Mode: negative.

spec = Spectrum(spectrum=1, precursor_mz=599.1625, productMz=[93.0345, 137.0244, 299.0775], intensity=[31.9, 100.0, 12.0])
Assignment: Ion formula C26H31O16-; adduct and structure open. Energy setting: 27.5.
Peak assignments: 299.0775: C13H15O8-; 137.0244: C7H5O3-; 93.0345: C6H5O-
Ranked candidates for C13H16O8 [2M-H]-: Benzoic acid + 1O, O-Hex, O=C(O)c1ccccc1OC1OC(CO)C(O)C(O)C1O 0.24; something else 0.76

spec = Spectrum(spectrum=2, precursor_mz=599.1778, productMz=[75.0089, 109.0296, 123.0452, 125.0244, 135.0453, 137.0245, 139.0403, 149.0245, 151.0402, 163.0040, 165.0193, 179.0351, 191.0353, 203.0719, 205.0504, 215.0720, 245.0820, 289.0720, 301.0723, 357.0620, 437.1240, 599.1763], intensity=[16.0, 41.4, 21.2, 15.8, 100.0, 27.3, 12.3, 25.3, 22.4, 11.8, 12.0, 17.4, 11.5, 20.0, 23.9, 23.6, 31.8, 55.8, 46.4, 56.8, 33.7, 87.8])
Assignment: Ion C30H31O13-, likely [M-H]- of C30H32O13; structure open. Energy setting: 27.5.
Peak assignments: 599.1763: C30H31O13- precursor; 437.1240: C24H21O8-; 357.0620: C18H13O8-; 301.0723: C16H13O6-; 289.0720: C15H13O6-; 245.0820: C14H13O4-; 215.0720: C13H11O3-; 205.0504: C11H9O4-; 203.0719: C12H11O3-; 191.0353: C10H7O4-; 179.0351: C9H7O4-; 165.0193: C8H5O4-; 151.0402: C8H7O3-; 149.0245: C8H5O3-; 139.0403: C7H7O3-; 137.0245: C7H5O3-; 135.0453: C8H7O2-; 125.0244: C6H5O3-; 123.0452: C7H7O2-; 109.0296: C6H5O2-; 75.0089: C2H3O3-

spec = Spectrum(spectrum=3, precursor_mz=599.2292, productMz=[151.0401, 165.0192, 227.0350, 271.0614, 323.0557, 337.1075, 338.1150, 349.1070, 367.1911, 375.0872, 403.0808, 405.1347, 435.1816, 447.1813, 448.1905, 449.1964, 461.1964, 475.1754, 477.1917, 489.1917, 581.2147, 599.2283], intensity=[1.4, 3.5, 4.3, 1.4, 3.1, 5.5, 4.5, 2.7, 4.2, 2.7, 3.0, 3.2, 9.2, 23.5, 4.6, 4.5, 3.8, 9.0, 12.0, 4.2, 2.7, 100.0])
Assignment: Best ion formula, uncertain: C35H35O9-. Energy setting: 27.5.
Peak assignments: 599.2283: C35H35O9- precursor; 489.1917: C29H29O7-; 477.1917: C28H29O7-; 475.1754: C28H27O7-; 461.1964: C28H29O6-; 449.1964: C27H29O6-; 448.1905: C27H28O6-•; 447.1813: C27H27O6-; 435.1816: C26H27O6-; 405.1347: C24H21O6-; 375.0872: C22H15O6-; 367.1911: C23H27O4-; 337.1075: C20H17O5-; 323.0557: C18H11O6-; 271.0614: C15H11O5-; 227.0350: C13H7O4-; 165.0192: C8H5O4-; 151.0401: C8H7O3-

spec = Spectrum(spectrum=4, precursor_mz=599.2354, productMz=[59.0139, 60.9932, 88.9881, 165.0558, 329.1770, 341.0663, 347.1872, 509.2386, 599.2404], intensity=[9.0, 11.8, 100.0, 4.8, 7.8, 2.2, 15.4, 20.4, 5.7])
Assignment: Fragments with one fitting formula: 59.0139 C2H3O2-. Formula candidates: C29H35N4O10-, score 0.08. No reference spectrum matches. Energy setting: 27.5.

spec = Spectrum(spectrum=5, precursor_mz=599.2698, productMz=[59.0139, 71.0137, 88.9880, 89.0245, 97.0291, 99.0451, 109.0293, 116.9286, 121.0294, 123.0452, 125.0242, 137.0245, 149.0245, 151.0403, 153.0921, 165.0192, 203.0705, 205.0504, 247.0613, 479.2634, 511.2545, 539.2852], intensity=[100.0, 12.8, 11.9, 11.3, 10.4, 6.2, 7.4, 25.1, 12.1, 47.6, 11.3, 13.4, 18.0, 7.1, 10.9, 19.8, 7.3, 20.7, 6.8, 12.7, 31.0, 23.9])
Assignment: Fragments with one fitting formula: 165.0192 C8H5O4-, 125.0242 C6H5O3-, 123.0452 C7H7O2-, 109.0293 C6H5O2-, 99.0451 C5H7O2-, 97.0291 C5H5O2-, 89.0245 C3H5O3-, 71.0137 C3H3O2-, 59.0139 C2H3O2-. No formula scored well. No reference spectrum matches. Energy setting: 27.5.

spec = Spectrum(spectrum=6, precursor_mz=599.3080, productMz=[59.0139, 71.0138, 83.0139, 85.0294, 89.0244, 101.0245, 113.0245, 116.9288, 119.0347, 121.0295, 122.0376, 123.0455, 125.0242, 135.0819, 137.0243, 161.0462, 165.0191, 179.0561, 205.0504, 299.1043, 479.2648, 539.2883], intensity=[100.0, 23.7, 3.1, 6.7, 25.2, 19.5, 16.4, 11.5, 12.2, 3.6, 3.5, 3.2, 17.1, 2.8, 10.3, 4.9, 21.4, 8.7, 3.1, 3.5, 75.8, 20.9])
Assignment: Best ion formula, uncertain: C30H47O12-. Energy setting: 27.5.
Peak assignments: 539.2883: C28H43O10- loss of C2H4O2; 479.2648: C26H39O8-; 179.0561: C6H11O6-; 165.0191: C8H5O4-; 161.0462: C6H9O5-; 137.0243: C7H5O3-; 125.0242: C6H5O3-; 119.0347: C4H7O4-; 113.0245: C5H5O3-; 101.0245: C4H5O3-; 89.0244: C3H5O3-; 85.0294: C4H5O2-; 71.0138: C3H3O2-; 59.0139: C2H3O2-

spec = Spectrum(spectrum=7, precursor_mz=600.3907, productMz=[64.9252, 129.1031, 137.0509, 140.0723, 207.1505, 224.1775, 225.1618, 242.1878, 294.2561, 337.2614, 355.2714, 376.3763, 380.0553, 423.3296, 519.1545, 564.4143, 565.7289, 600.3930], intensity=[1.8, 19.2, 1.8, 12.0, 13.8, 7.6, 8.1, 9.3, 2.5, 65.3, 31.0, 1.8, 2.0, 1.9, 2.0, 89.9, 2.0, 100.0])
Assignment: Neutral losses: HCl to 564.4143. Fragments with one fitting formula: 140.0723 C7H10NO2-, 129.1031 C6H13N2O-. No formula scored well. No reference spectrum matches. Energy setting: 27.5.

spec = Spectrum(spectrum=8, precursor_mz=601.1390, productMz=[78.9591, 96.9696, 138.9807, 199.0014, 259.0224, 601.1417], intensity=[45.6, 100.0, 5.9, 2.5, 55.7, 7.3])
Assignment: Formula candidates: C18H34O20P-, score 0.72. If right, neutral C18H35O20P, [M-H]-. Assuming C18H34O20P-: main product ions: 259.0224 C6H12O9P-, 138.9807 C2H4O5P-, 96.9696 H2O4P-, 78.9591 O3P-. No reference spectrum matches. Energy setting: 27.5.

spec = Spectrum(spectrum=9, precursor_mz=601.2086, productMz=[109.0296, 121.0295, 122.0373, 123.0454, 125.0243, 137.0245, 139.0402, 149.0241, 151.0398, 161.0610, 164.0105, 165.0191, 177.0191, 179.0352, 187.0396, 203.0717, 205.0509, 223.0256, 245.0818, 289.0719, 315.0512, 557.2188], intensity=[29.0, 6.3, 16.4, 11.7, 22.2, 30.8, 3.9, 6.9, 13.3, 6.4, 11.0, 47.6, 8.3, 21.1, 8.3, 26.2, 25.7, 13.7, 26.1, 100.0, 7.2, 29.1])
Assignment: Neutral losses: CO2 to 557.2188. Formula candidates: C34H33O10-, score 0.78. If right, neutral C34H34O10, [M-H]-. Assuming C34H33O10-: peaks explained: 557.2188 C33H33O8-, 315.0512 C16H11O7-, 289.0719 C15H13O6-, 245.0818 C14H13O4-, 223.0256 C10H7O6-, 205.0509 C11H9O4-, 203.0717 C12H11O3-, 187.0396 C11H7O3-, 179.0352 C9H7O4-, 177.0191 C9H5O4-, 165.0191 C8H5O4-, 161.0610 C10H9O2-, 151.0398 C8H7O3-, 149.0241 C8H5O3-, 137.0245 C7H5O3-, 125.0243 C6H5O3-, 123.0454 C7H7O2-, 121.0295 C7H5O2-, 109.0296 C6H5O2-. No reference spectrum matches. Energy setting: 27.5.

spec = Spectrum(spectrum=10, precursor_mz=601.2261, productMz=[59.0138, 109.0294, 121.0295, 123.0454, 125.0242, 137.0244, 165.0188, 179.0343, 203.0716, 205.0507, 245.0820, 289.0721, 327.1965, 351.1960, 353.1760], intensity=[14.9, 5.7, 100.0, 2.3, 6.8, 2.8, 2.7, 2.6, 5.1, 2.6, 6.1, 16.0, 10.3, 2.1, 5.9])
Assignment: Fragments with one fitting formula: 125.0242 C6H5O3-, 109.0294 C6H5O2-, 59.0138 C2H3O2-. No formula scored well. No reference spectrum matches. Energy setting: 27.5.

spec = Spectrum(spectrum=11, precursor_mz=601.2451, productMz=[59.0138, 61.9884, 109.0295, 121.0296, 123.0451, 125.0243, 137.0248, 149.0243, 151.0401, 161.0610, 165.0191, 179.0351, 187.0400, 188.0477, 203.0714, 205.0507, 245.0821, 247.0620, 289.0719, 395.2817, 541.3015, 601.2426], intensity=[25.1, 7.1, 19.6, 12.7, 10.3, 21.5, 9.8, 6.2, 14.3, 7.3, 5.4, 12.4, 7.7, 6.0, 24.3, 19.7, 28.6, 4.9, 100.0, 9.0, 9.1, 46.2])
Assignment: Formula candidates: C35H37O9-, score 0.64. If right, neutral C35H38O9, [M-H]-. Assuming C35H37O9-: fragment formulas: 289.0719 C15H13O6-, 247.0620 C13H11O5-, 245.0821 C14H13O4-, 205.0507 C11H9O4-, 203.0714 C12H11O3-, 187.0400 C11H7O3-, 179.0351 C9H7O4-, 165.0191 C8H5O4-, 161.0610 C10H9O2-, 151.0401 C8H7O3-, 149.0243 C8H5O3-, 137.0248 C7H5O3-, 125.0243 C6H5O3-, 123.0451 C7H7O2-, 121.0296 C7H5O2-, 109.0295 C6H5O2-, 59.0138 C2H3O2-. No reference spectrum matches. Energy setting: 27.5.

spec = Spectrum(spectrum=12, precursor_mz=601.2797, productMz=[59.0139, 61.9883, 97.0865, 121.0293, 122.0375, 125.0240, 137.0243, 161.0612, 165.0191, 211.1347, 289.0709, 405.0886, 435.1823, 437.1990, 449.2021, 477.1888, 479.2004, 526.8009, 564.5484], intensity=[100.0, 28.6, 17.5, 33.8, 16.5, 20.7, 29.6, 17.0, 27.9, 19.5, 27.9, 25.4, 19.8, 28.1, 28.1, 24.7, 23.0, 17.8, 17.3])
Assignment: Fragments with one fitting formula: 165.0191 C8H5O4-, 121.0293 C7H5O2-, 59.0139 C2H3O2-. No formula scored well. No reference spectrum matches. Energy setting: 27.5.

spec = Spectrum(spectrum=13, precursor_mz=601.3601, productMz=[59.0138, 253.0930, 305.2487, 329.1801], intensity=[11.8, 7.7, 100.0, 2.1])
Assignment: Best ion formula, uncertain: C31H53O11-. Energy setting: 27.5.
Peak assignments: 305.2487: C20H33O2-; 253.0930: C9H17O8-; 59.0138: C2H3O2-

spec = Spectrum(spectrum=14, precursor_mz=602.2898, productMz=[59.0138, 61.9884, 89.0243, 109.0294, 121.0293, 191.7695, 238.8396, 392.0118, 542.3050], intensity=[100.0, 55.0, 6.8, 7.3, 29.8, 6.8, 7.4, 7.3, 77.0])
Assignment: Fragments with one fitting formula: 121.0293 C7H5O2-, 109.0294 C6H5O2-, 89.0243 C3H5O3-, 59.0138 C2H3O2-. Formula candidates: C32H45NO8P-, score 0.47. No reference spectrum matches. Energy setting: 27.5.

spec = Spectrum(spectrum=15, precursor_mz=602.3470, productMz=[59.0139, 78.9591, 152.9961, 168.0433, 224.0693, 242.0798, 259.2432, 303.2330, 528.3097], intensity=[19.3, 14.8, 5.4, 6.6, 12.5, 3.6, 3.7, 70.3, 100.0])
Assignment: Likely the lipid LPC 20:4 (C28H50NO7P, [M+CH3COO]-). Energy setting: 27.5.
Peak assignments: 528.3097: C27H47NO7P- loss of C3H6O2; 303.2330: C20H31O2-; 224.0693: C7H15NO5P-; 168.0433: C4H11NO4P-; 152.9961: C3H6O5P-; 78.9591: O3P-; 59.0139: C2H3O2-

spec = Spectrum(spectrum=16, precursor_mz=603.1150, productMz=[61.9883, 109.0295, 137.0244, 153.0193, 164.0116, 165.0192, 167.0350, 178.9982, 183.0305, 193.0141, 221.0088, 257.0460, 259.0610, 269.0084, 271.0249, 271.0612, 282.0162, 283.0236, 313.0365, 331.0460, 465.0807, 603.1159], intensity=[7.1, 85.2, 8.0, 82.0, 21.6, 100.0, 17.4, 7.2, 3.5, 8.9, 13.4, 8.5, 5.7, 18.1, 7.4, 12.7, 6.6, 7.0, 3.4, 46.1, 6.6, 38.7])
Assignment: Ion C31H23O13-, likely [M-H]- of C31H24O13; structure open. Energy setting: 27.5.
Peak assignments: 603.1159: C31H23O13- precursor; 331.0460: C16H11O8-; 271.0612: C15H11O5-; 259.0610: C14H11O5-; 257.0460: C14H9O5-; 193.0141: C9H5O5-; 167.0350: C8H7O4-; 165.0192: C8H5O4-; 153.0193: C7H5O4-; 137.0244: C7H5O3-; 109.0295: C6H5O2-

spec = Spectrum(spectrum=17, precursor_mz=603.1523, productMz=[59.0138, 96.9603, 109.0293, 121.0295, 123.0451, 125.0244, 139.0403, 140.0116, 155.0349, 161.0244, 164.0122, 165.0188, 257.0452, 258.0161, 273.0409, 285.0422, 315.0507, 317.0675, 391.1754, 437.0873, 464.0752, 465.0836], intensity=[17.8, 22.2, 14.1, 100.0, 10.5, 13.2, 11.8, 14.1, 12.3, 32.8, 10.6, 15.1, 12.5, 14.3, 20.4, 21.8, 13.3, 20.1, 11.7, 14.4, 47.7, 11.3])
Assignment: Fragments with one fitting formula: 155.0349 C7H7O4-, 139.0403 C7H7O3-, 125.0244 C6H5O3-, 123.0451 C7H7O2-, 109.0293 C6H5O2-, 59.0138 C2H3O2-. No formula scored well. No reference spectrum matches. Energy setting: 27.5.

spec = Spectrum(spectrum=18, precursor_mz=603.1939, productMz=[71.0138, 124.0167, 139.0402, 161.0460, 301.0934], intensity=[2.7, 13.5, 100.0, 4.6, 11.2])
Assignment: Best ion formula, uncertain: C26H35O16-. Energy setting: 27.5.
Peak assignments: 301.0934: C13H17O8-; 161.0460: C6H9O5-; 139.0402: C7H7O3-; 124.0167: C6H4O3-•

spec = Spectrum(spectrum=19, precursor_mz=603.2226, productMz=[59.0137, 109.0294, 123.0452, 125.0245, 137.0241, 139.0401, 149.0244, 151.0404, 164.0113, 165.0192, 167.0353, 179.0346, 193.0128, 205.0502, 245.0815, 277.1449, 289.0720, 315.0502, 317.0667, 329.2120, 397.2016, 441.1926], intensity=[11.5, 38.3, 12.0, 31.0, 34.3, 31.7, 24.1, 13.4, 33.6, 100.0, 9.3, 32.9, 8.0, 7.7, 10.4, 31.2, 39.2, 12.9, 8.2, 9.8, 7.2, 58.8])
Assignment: Fragments with one fitting formula: 165.0192 C8H5O4-, 139.0401 C7H7O3-, 137.0241 C7H5O3-, 125.0245 C6H5O3-, 123.0452 C7H7O2-, 109.0294 C6H5O2-, 59.0137 C2H3O2-. Commonly read as 137.0241 (hydroxybenzoate), though other structures fit. Formula candidates: C34H35O10-, score 0.27. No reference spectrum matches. Energy setting: 27.5.

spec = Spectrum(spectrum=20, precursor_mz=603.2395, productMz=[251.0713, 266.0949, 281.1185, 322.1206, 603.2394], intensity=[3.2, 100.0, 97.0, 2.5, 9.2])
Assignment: Formula candidates: C38H35O7-, score 0.75. If right, neutral C38H36O7, [M-H]-. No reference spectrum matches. Energy setting: 27.5.

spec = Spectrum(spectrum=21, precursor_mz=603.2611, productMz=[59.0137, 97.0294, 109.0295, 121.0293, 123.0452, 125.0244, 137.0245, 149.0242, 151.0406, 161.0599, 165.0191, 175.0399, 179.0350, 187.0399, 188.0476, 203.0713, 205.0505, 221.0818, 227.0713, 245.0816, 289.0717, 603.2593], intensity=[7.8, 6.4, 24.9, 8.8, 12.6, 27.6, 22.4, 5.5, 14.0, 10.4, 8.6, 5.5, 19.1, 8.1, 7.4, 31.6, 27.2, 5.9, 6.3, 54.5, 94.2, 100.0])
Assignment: Fragments with one fitting formula: 165.0191 C8H5O4-, 149.0242 C8H5O3-, 125.0244 C6H5O3-, 123.0452 C7H7O2-, 121.0293 C7H5O2-, 109.0295 C6H5O2-, 97.0294 C5H5O2-, 59.0137 C2H3O2-. Formula candidates: C35H39O9-, score 0.43. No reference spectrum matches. Energy setting: 27.5.

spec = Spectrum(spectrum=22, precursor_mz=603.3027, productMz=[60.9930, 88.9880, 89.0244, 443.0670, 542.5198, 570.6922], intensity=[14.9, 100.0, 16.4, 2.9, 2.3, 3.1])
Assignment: Formula candidates: C29H47O13-, score 0.84. Assuming C29H47O13-: fragment formulas: 89.0244 C3H5O3-, 88.9880 C2HO4-, 60.9930 CHO3-. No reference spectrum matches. Energy setting: 27.5.

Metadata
Source given for the study: Taxus wallichiana var. chinensis
MS platform: Q Exactive
Dataset: Reference metabolome of Taxus wallichiana var. chinensis, several tissues, redundant spectra removed
